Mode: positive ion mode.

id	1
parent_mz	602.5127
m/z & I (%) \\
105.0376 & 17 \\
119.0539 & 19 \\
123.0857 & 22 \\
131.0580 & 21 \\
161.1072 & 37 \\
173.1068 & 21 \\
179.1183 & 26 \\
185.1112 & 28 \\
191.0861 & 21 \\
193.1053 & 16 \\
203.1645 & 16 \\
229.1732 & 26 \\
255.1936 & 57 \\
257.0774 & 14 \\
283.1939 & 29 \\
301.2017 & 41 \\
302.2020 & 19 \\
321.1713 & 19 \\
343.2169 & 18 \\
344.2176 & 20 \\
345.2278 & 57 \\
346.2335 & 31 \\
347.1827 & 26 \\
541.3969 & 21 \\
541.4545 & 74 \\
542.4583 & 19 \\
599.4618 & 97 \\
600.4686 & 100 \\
Low-mass fragments fit 173.1068 C11H13N2+, 161.1072 C10H13N2+. Formula: undetermined. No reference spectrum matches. RT = 10.6 min

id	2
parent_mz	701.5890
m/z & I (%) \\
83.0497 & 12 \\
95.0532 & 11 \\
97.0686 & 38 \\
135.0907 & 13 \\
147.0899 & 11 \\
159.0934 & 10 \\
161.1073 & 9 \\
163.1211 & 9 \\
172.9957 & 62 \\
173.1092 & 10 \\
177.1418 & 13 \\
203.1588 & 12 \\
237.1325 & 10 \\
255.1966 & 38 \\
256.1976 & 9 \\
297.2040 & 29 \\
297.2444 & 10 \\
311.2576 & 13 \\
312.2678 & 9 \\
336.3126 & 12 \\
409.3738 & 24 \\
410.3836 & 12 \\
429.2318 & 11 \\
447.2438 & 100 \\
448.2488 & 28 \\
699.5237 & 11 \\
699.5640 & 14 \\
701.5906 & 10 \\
Low-mass fragments fit 161.1073 C10H13N2+, 83.0497 C5H7O+. Formula: undetermined. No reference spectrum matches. RT = 10.6 min

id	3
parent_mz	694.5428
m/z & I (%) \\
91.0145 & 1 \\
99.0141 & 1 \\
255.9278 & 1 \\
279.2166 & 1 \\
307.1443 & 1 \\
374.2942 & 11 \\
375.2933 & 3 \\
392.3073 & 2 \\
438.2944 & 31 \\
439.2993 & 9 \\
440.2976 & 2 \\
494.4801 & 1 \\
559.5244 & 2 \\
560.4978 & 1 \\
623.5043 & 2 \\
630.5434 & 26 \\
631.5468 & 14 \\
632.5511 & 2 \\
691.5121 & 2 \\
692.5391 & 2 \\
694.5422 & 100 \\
Likely inorganic or metal-containing ion. A better scan would help confirm this. RT = 10.6 min

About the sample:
Species: Sarcophyton glaucum
MS platform: maXis
Preparation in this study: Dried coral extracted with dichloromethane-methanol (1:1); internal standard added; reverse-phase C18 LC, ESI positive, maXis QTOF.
Genotype: clade F
Latitude and longitude as deposited: 7.18 N, 134.36 E
Method: C18 reverse phase, ESI positive, maXis
Extract: dichloromethane-methanol (1:1)
Material: soft coral tissue, dried
Data set: Sarcophyton coral samples from Palau
